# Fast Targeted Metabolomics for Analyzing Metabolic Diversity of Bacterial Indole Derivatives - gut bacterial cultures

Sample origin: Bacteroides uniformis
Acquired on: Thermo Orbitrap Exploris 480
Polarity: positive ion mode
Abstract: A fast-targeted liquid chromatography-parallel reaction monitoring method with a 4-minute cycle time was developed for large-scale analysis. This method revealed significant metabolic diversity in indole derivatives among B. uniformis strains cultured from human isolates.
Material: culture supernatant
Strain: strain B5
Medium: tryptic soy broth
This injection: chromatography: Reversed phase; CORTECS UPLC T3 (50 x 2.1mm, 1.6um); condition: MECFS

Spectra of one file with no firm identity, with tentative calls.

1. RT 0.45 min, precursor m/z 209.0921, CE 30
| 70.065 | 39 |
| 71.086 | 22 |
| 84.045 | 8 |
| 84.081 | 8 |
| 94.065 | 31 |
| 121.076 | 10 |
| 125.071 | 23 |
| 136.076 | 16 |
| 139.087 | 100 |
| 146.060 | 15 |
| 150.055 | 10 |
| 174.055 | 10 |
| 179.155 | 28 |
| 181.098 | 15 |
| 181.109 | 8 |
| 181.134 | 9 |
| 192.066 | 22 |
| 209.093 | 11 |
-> Likely Kynurenine, Nc1ccccc1C(=O)CC(N)C(=O)O (C10H12N2O3, [M+H]+). (p = 0.76).
Peak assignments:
- m/z 209.093 C10H13N2O3+ precursor
- m/z 192.066 C10H10NO3+ (NH3 lost)
- m/z 181.098 C9H13N2O2+ (CO lost)
- m/z 174.055 C10H8NO2+ (H2O + NH3 lost)
- m/z 150.055 C8H8NO2+ (C2H5NO lost)
- m/z 146.060 C9H8NO+ (CH5NO2 lost)
- m/z 139.087 C7H11N2O+ (C3H2O2 lost)
- m/z 136.076 C8H10NO+ (C2H3NO2 lost)
- m/z 125.071 C6H9N2O+ (C4H4O2 lost)
- m/z 121.076 C7H9N2+ (C3H4O3 lost)
- m/z 94.065 C6H8N+ (C4H5NO3 lost)
- m/z 84.081 C5H10N+ (C5H3NO3 lost)
- m/z 84.045 C4H6NO+ (C6H7NO2 lost)
- m/z 70.065 C4H8N+ (C6H5NO3 lost)
Chance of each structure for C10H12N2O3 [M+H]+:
- Kynurenine, Nc1ccccc1C(=O)CC(N)C(=O)O: 76%
- other: 24%

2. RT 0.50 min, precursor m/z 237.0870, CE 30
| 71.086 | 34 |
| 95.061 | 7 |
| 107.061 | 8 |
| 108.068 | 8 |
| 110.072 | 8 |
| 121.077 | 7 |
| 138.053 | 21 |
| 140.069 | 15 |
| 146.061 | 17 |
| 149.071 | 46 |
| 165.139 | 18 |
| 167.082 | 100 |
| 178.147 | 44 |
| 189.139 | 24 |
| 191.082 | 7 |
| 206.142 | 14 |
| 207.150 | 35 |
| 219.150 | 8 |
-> Composition C11H13N2O4+; not identified further. A better scan would help confirm this.

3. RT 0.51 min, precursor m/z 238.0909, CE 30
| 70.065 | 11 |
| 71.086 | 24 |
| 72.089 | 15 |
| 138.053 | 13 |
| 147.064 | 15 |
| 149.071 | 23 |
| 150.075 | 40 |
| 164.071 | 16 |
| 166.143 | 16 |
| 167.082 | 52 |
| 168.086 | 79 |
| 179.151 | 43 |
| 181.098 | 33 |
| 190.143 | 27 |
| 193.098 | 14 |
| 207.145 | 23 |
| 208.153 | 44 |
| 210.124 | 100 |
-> Small ions: 71.086 C5H11+, 70.065 C4H8N+.
